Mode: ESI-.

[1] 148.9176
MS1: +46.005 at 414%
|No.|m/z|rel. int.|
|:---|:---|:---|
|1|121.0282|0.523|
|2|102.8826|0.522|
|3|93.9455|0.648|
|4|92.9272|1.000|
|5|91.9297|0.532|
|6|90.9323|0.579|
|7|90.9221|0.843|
Likely inorganic or metal-containing ion. Observed at 17.4 min. Energy setting: 21.5.

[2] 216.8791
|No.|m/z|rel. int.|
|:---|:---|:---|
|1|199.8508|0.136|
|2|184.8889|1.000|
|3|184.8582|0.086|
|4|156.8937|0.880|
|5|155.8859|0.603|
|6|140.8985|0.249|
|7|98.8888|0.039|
Likely inorganic or metal-containing ion. Observed at 17.4 min. Energy setting: 21.5.

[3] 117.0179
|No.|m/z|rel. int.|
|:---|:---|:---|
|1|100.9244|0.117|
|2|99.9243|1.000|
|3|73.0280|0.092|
Likely inorganic or metal-containing ion. The spectrum may be mixed. Observed at 17.4 min. Energy setting: 21.5.

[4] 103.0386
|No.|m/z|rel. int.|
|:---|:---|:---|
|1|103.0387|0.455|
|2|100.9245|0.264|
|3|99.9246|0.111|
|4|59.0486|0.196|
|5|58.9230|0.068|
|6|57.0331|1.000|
Neutral losses: CO2 to 59.0486, CH2O2 to 57.0331. Formula: undetermined. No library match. Observed at 17.4 min. Energy setting: 21.5.

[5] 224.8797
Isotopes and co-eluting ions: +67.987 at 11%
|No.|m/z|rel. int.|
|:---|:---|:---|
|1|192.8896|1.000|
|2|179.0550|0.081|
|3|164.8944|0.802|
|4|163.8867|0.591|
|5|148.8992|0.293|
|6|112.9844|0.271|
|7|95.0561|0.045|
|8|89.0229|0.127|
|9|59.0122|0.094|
Likely inorganic or metal-containing ion. Observed at 17.4 min. Energy setting: 21.5.

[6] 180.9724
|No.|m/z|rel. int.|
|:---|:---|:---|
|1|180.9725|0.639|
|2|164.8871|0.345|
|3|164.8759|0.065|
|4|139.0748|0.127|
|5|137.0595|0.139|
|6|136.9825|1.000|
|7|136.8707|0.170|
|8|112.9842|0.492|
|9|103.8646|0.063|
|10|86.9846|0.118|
Likely inorganic or metal-containing ion. The spectrum may be mixed. Observed at 17.4 min. Energy setting: 21.5.

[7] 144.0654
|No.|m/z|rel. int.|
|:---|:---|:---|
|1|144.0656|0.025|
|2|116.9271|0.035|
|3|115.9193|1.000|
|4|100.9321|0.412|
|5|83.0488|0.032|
Likely inorganic or metal-containing ion. Observed at 17.4 min. Energy setting: 21.5.

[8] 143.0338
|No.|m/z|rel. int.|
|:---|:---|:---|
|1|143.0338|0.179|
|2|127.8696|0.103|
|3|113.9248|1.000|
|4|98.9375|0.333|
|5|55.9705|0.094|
Likely inorganic or metal-containing ion. A better scan would help confirm this. The spectrum may be mixed. Observed at 17.4 min. Energy setting: 21.5.

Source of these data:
Organism: Solanum lycopersicum
MS platform: Thermo Q Exactive Plus Orbitrap
Study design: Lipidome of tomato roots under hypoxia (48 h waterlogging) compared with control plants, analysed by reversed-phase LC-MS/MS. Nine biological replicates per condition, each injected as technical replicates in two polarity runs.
Sample: material: roots; treatment: hypoxia (48 h waterlogging); extract: isopropanol/chloroform/methanol lipid extraction; method: C30 reversed phase, negative mode; strain: Moneymaker
Study: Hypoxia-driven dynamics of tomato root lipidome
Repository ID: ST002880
